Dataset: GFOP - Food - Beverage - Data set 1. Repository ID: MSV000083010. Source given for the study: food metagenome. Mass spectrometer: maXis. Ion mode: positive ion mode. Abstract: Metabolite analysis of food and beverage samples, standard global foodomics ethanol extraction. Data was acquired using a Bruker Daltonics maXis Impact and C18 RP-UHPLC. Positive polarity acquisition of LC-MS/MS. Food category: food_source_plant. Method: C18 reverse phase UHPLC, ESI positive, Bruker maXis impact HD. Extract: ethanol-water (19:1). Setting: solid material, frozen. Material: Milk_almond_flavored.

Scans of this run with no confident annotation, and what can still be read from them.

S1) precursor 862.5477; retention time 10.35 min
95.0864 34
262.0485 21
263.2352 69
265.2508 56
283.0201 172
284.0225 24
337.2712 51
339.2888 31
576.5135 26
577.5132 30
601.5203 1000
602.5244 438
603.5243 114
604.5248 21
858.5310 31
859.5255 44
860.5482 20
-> Tentatively the lipid PI 36:3 (C45H81O13P, [M+H]+). What was isolated is the M+1 isotope of that ion. (p = 0.52)

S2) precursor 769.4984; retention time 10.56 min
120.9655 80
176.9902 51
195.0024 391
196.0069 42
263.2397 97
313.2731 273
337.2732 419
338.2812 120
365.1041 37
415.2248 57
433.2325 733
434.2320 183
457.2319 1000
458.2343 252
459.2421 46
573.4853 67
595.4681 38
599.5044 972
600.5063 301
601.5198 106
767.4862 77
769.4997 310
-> Ion formula probably C40H75NaO10P+.
Peak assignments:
  195.0024: C3H9NaO6P+
  313.2731: C19H37O3+
  433.2325: C19H39NaO7P+
  457.2319: C21H39NaO7P+
  573.4853: C35H66NaO4+
  769.4997: C40H75NaO10P+ precursor

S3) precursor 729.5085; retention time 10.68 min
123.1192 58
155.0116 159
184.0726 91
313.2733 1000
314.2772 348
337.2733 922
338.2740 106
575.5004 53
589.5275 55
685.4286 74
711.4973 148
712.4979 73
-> Ion formula probably C40H74O9P+.
Peak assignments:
  313.2733: C19H37O3+
  337.2733: C21H37O3+
  711.4973: C40H72O8P+

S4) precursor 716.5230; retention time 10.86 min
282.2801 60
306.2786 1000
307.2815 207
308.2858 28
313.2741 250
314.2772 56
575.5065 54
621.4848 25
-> Likely formula C39H74NO8P ([M+H]+, ion C39H75NO8P+). (p = 0.96).
Peak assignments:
  282.2801: C18H36NO+
  306.2786: C20H36NO+
  313.2741: C19H37O3+
  575.5065: C37H67O4+
Ranked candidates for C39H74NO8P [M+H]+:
  LNAPE 16:0/N-18:2, CCCCCC=CCC=CCCCCCCCC(=O)NCCOP(=O)(O)OCC(O)COC(=O)CCCCCCCCCCCCCCC: 0.30
  CCCCCC=CCC=CCCCCCCCC(=O)NCCOP(=O)(O)OCC(COCCCCCCCCCCCCCC)OC(C)=O: 0.08
  CCCCCC=CCC=CCCCCCCCC(=O)NCCOP(=O)(O)OCC(COCCCCCCCCCCC(C)C)OC(=O)CC: 0.04
  something else: 0.58

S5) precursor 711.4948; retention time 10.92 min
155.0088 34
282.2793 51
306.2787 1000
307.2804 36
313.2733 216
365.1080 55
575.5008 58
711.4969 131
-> Ion formula probably C38H73NaO8P+. This ion alone may not settle the call. Much of the strong signal is not assigned to this ion.

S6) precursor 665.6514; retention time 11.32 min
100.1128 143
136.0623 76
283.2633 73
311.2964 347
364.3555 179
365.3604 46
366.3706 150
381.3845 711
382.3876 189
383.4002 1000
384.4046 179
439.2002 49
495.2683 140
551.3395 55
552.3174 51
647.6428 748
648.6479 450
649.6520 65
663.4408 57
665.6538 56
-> Precursor loses H2O to 647.6428. By mass alone: 100.1128 C6H14N+.
